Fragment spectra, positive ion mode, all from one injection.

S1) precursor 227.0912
major (over 10%): 181.0494 [C9H9O4+ (loss of C2H6O)] 155.0701 [C8H11O3+ (piece *c1cc(OC)c(O)c(OC)c1)] 140.0467 [C7H8O3+•] 73.0290 [C3H5O2+] 209.0807 [C11H13O4+ (loss of H2O)] 227.0912 [C11H15O5+ (precursor)] 123.0442 [C7H7O2+] 156.0735 182.0528
minor (up to 10%): 55.0187 [C3H3O+] 95.0495 [C6H7O+] 210.0842 182.1542 181.0856 163.9404 141.0501 167.0701 179.0701
Interpretation: [M+H]+ of C11H14O5, probably COc1cc(C(=O)CCO)cc(OC)c1O. Likely class: Organooxygen compounds. (p = 0.73). Observed at 2.4 min.
Ranked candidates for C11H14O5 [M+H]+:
- COc1cc(C(=O)CCO)cc(OC)c1O 0.73
- none of these 0.27

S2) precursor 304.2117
major (over 10%): 207.1378 [C13H19O2+ (loss of C2H11NO3)] 149.0960 [C10H13O+] 101.0600 [C5H9O2+] 225.1482 [C13H21O3+ (loss of C2H9NO2)] 223.1324 [C13H19O3+ (loss of C2H11NO2)] 143.1065 [C8H15O2+] 130.0499 [C5H8NO3+] 99.0443 [C5H7O2+] 90.9771 184.0789 125.0962 [C8H13O+] 123.0805 [C8H11O+] 243.1588 [C13H23O4+ (loss of C2H7NO)]
minor (up to 10%): 197.0442 304.2123 [C15H30NO5+ (precursor)] 97.0653 [C6H9O+] 86.0968 [C5H12N+] 85.0654 [C5H9O+]
Interpretation: Tentative composition C15H30NO5+. (p = 0.52). Observed at 2.4 min.

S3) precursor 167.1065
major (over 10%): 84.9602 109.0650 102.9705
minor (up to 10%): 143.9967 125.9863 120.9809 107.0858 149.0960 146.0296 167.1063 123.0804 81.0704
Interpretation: C10H15O2+; most likely C10H14O2 as [M+H]+. No structure assigned. Some main peaks are unassigned, so the spectrum may be mixed. Observed at 2.4 min.

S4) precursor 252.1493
major (over 10%): 252.1491 [C16H18N3+ (precursor)] 195.0915 [C13H11N2+ (loss of C3H7N)] 209.1076 [C14H13N2+ (loss of C2H5N)]
minor (up to 10%): 159.0801 [C9H9N3+•] 196.0945 99.0444 109.0649 175.1113 189.1274 217.1216 95.0496 133.1011 [C10H13+] 91.8881 169.1221 107.0859 [C8H11+] 217.0854 195.0423 211.9394
Interpretation: [M+H]+ of C16H17N3; a weak lead is N-demethylmirtazapine, c1ccc2c(c1)Cc1cccnc1N1CCNCC21 or something close to it. (p = 0.51). Observed at 2.4 min.
Ranked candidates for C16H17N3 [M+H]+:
- N-demethylmirtazapine, c1ccc2c(c1)Cc1cccnc1N1CCNCC21 0.19
- CN1CCN2c3ncccc3-c3ccccc3C2C1 0.07
- Cc1cc2c3ccccc3nc-2c2n1C(C)NCC2 0.05
- none of these 0.69

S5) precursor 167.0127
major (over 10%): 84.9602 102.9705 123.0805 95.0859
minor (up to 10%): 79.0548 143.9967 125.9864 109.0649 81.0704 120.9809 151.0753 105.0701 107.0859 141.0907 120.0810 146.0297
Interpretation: Probably not a sample metabolite as such: calcium adduct ion, CaC5H7N2O2+. A better scan would help confirm this. (p = 0.87). Observed at 2.4 min.

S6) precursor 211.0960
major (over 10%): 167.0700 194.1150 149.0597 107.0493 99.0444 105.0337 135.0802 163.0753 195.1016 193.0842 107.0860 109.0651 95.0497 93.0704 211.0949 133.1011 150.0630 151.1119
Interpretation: Small ions: 151.1119 C10H15O+, 135.0802 C9H11O+, 133.1011 C10H13+, 109.0651 C7H9O+, 107.0860 C8H11+, 107.0493 C7H7O+, 99.0444 C5H7O2+, 95.0497 C6H7O+, 93.0704 C7H9+. Observed at 2.4 min.

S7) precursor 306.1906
major (over 10%): 207.1377 [C13H19O2+ (loss of CH9NO4)] 225.1480 [C13H21O3+ (loss of CH7NO3)] 243.1587 [C13H23O4+ (loss of CH5NO2)] 153.0909 [C9H13O2+] 149.0960 [C10H13O+] 101.0600 [C5H9O2+] 95.0495 [C6H7O+] 208.1414 123.0804 [C8H11O+] 243.1224 [C12H19O5+ (loss of C2H9NO)] 99.0445 [C5H7O2+] 143.1065 [C8H15O2+] 125.0962 [C8H13O+]
minor (up to 10%): 109.0649 [C7H9O+] 226.1514 167.1065 [C10H15O2+] 161.1324 [C12H17+] 189.1268 [C13H17O+]
Interpretation: C14H28NO6+; most likely C14H24O6 as [M+NH4]+. No structure assigned. (p = 0.89). Observed at 2.4 min.

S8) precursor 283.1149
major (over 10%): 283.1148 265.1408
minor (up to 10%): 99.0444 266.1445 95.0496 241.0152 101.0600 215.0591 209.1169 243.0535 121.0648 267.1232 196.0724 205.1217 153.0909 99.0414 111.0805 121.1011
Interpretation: The ion is C12H20NaO6+. Another ion of the same compound would help confirm this. Observed at 2.4 min.

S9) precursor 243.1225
major (over 10%): 123.0805 [C8H11O+] 207.1376 95.0495 [C6H7O+] 149.0959 [C10H13O+ (loss of C2H6O4)] 151.0752 [C9H11O2+ (loss of C3H8O3)] 81.0704 [C6H9+] 95.0859 [C7H11+] 109.0650 [C7H9O+] 153.0909 [C9H13O2+ (loss of C3H6O3)] 99.0444 [C5H7O2+] 141.0909 [C8H13O2+] 154.0682 125.0962 [C8H13O+] 105.0701 [C8H9+] 187.0963 [C9H15O4+ (loss of C3H4O)] 107.0857 [C8H11+] 74.0970 243.1221 [C12H19O5+ (precursor)]
Interpretation: C12H19O5+; most likely C12H18O5 as [M+H]+. No structure assigned. (p = 0.86). Observed at 2.4 min.

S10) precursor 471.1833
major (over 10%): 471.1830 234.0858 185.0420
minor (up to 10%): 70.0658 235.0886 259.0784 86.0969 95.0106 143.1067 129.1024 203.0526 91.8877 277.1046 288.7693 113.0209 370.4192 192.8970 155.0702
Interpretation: Small ions: 155.0702 C8H11O3+, 143.1067 C8H15O2+, 129.1024 C6H13N2O+, 86.0969 C5H12N+. Observed at 2.4 min.

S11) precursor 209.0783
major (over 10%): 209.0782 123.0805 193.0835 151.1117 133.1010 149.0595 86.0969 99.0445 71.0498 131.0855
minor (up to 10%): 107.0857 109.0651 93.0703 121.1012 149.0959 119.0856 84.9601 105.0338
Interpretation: Small ions: 123.0805 C8H11O+, 109.0651 C7H9O+, 107.0857 C8H11+, 99.0445 C5H7O2+, 93.0703 C7H9+. Observed at 2.4 min.

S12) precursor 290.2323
major (over 10%): 143.1066 [C8H15O2+] 125.0962 [C8H13O+] 209.1535 [C13H21O2+ (loss of C2H11NO2)] 107.0858 [C8H11+] 144.1100
minor (up to 10%): 151.1118 [C10H15O+] 169.0855 71.0499 [C4H7O+] 149.0959 [C10H13O+] 209.1166 120.0808 109.0652 [C7H9O+] 126.0994 123.1170 [C9H15+] 191.1425 [C13H19O+ (loss of C2H13NO3)] 97.1016 [C7H13+] 255.1222 125.0601 [C7H9O2+]
Interpretation: C15H32NO4+; most likely C15H28O4 as [M+NH4]+. No structure assigned. (p = 0.83). Observed at 2.5 min.
Ranked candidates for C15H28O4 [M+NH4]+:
- 5-hydroxyepicyclonerodiol oxide, CC1C(C2(C)CCC(C(C)(C)O)O2)C(O)CC1(C)O 0.07
- Neroplofurol, C=CC(C)(O)CCC(O)C1(C)CCC(C(C)(C)O)O1 0.03
- none of these 0.90

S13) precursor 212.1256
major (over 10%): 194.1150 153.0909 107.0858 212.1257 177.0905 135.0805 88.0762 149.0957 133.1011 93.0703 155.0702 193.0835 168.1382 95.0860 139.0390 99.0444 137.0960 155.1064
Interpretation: Precursor loses H2O to 194.1150. Small ions: 88.0762 C4H10NO+. Formula candidates: C9H19NNaO3+ (67% of fragment height). Observed at 2.5 min.

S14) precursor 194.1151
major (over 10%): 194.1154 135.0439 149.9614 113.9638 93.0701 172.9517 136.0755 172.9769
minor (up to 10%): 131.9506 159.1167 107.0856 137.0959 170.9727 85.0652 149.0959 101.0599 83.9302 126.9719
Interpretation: Small ions: 136.0755 C8H10NO+, 101.0599 C5H9O2+, 85.0652 C5H9O+. Observed at 2.5 min.

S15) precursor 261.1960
major (over 10%): 114.1279 [C7H16N+] 209.1535 139.1115 [C9H15O+] 170.1174 261.1962 [C16H25N2O+ (precursor)] 119.0857 [C9H11+] 107.0858 [C8H11+] 71.0498 [C4H7O+] 133.1012 [C10H13+] 151.1117 [C10H15O+] 173.1323 [C13H17+ (loss of C3H8N2O)] 140.1149 191.1428 [C13H19O+ (loss of C3H6N2)] 93.0703 [C7H9+] 121.1014 [C9H13+] 131.0856 [C10H11+] 109.1014 [C8H13+] 81.0704 [C6H9+]
Interpretation: Tentatively Ropinirole, CCCN(CCC)CCc1cccc2c1CC(=O)N2 (C16H24N2O, [M+H]+). Likely class: Indoles and derivatives. (p = 0.56). Observed at 2.5 min.
Ranked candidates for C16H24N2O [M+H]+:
- Ropinirole, CCCN(CCC)CCc1cccc2c1CC(=O)N2 0.56
- none of these 0.44

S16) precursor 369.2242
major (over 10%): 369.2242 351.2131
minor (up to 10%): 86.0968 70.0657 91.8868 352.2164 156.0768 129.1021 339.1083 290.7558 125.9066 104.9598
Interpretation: Small ions: 156.0768 C6H10N3O2+, 129.1021 C6H13N2O+, 86.0968 C5H12N+. Observed at 2.5 min.

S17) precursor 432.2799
major (over 10%): 89.0602 [C4H9O2+ (piece *CCOCCO)] 133.0859 [C6H13O3+ (piece *CCOCCOCCO)] 177.1120 [C8H17O4+ (piece *CCOCCOCCOCCO)]
minor (up to 10%): 415.2538 [C18H39O10+ (loss of NH3)] 87.0445 [C4H7O2+] 90.0636 134.0892 221.1382 416.2562 86.0969
Interpretation: [M+NH4]+ of C18H38O10, probably Nonaethylene glycol, OCCOCCOCCOCCOCCOCCOCCOCCOCCO. Likely class: Organooxygen compounds. (p = 0.88). Observed at 2.5 min.
Ranked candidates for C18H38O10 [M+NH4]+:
- Nonaethylene glycol, OCCOCCOCCOCCOCCOCCOCCOCCOCCO 0.88
- none of these 0.12

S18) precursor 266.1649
major (over 10%): 266.1647 [C17H20N3+ (precursor)] 72.0814 [C4H10N+] 195.0915 [C13H11N2+ (loss of C4H9N)] 249.1459
minor (up to 10%): 209.1071 [C14H13N2+ (loss of C3H7N)] 196.0949 73.0847 223.1226 235.1227 167.0678 210.1100 231.1375 221.1530 145.1010 123.0806 99.0443 85.0653 185.1328
Interpretation: [M+H]+ of C17H19N3, probably Mirtazapine, CN1CCN2c3ncccc3Cc3ccccc3C2C1. (p = 0.73). Observed at 2.5 min.
Ranked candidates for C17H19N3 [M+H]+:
- Mirtazapine, CN1CCN2c3ncccc3Cc3ccccc3C2C1 0.73
- CN1CCN2c3cnccc3Cc3ccccc3C2C1 0.04
- CN1CCN2c3ccncc3Cc3ccccc3C2C1 0.04
- none of these 0.19

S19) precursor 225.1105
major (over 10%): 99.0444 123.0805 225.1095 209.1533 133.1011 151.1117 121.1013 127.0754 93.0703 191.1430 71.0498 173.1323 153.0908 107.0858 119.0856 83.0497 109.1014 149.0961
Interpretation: Precursor loses C2H2O3 to 151.1117. Small ions: 151.1117 C10H15O+, 149.0961 C10H13O+, 133.1011 C10H13+, 127.0754 C7H11O2+, 123.0805 C8H11O+, 121.1013 C9H13+, 119.0856 C9H11+, 109.1014 C8H13+, 107.0858 C8H11+, 99.0444 C5H7O2+, 93.0703 C7H9+, 83.0497 C5H7O+. Observed at 2.5 min.

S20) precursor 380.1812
major (over 10%): 187.1076 [C8H15N2O3+] 72.0813 [C4H10N+] 120.0808 [C8H10N+] 215.1027 [C9H15N2O4+] 166.0861 [C9H12NO2+]
minor (up to 10%): 70.0657 [C4H8N+] 188.1113 127.0866 [C6H11N2O+] 142.0860 [C7H12NO2+] 169.0969 [C8H13N2O2+] 86.0970 [C5H12N+] 112.0872 250.1180 222.7892 88.0398 352.3853 363.7825 212.9212
Interpretation: [M+H]+ of C18H25N3O6; a weak lead is Asp-Val-Phe, CC(C)C(NC(=O)C(N)CC(=O)O)C(=O)NC(Cc1ccccc1)C(=O)O or something close to it. Likely class: Polypeptides. (p = 0.66). Observed at 2.5 min.
Ranked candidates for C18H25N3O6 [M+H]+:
- Asp-Val-Phe, CC(C)C(NC(=O)C(N)CC(=O)O)C(=O)NC(Cc1ccccc1)C(=O)O 0.66
- none of these 0.34

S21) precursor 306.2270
major (over 10%): 207.1378 [C13H19O2+ (loss of C2H13NO3)] 225.1485 [C13H21O3+ (loss of C2H11NO2)] 143.1069 [C8H15O2+] 121.1015 [C9H13+] 137.0599 [C8H9O2+] 149.0965 [C10H13O+] 109.1015 [C8H13+] 226.1521 243.1593 [C13H23O4+ (loss of C2H9NO)] 208.1414 127.1119 [C8H15O+] 101.0602 [C5H9O2+] 99.0446 [C5H7O2+] 155.0701 [C8H11O3+] 173.0810 104.1074 125.0963 [C8H13O+] 107.0858 [C8H11+]
Interpretation: C15H32NO5+; most likely C15H28O5 as [M+NH4]+. No structure assigned. (p = 0.83). Observed at 2.6 min.

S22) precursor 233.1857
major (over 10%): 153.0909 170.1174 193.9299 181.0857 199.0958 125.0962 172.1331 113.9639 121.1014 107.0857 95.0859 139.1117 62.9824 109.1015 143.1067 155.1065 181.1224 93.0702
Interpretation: Tentative composition C11H25N2O3+. Another ion of the same compound would help confirm this. Some main peaks are unassigned, so the spectrum may be mixed. Observed at 2.6 min.

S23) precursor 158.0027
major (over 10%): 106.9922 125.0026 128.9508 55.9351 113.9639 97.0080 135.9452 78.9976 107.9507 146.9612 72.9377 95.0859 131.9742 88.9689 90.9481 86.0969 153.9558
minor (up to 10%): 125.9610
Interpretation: Probably not a sample metabolite as such: iron adduct ion, FeC5H10O2+. A better scan would help confirm this. (p = 0.95). Observed at 2.6 min.

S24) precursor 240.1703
major (over 10%): 222.1597 [C12H20N3O+ (loss of H2O)] 70.0657 [C4H8N+] 99.0444 [C5H7O2+] 240.1700 [C12H22N3O2+ (precursor)] 223.1632
minor (up to 10%): 194.1650 [C11H20N3+ (loss of CH2O2)] 223.1330 111.0805 [C7H11O+] 100.1125 [C6H14N+] 125.0962 [C8H13O+] 71.0498 [C4H7O+] 109.0652 [C7H9O+] 123.0807 [C8H11O+] 205.1225 135.0806 [C9H11O+] 224.0378 165.0912 [C10H13O2+ (loss of C2H9N3)] 137.0962 [C9H13O+]
Interpretation: C12H22N3O2+; most likely C12H21N3O2 as [M+H]+. No structure assigned. (p = 0.84). Observed at 2.6 min.

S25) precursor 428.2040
major (over 10%): 104.1073 [C5H14NO+] 184.0732 [C5H15NO4P+] 86.0969 [C5H12N+] 428.2047 [C17H35NO9P+ (precursor)]
minor (up to 10%): 105.1106 185.0768 124.9999 [C2H6O4P+] 72.0814 410.1931 245.1377 87.1001 91.8869 60.0815 97.1017 55.0550 129.1020
Interpretation: Probably LPC 9:1;O2, C17H34NO9P, as [M+H]+. (p = 0.77). Observed at 2.6 min.

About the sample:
Source: Homo sapiens
Instrument: Q Exactive
Study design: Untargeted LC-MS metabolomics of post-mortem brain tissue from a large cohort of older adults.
Material: brain tissue
Data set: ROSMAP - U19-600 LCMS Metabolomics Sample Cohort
Tags: brain
MassIVE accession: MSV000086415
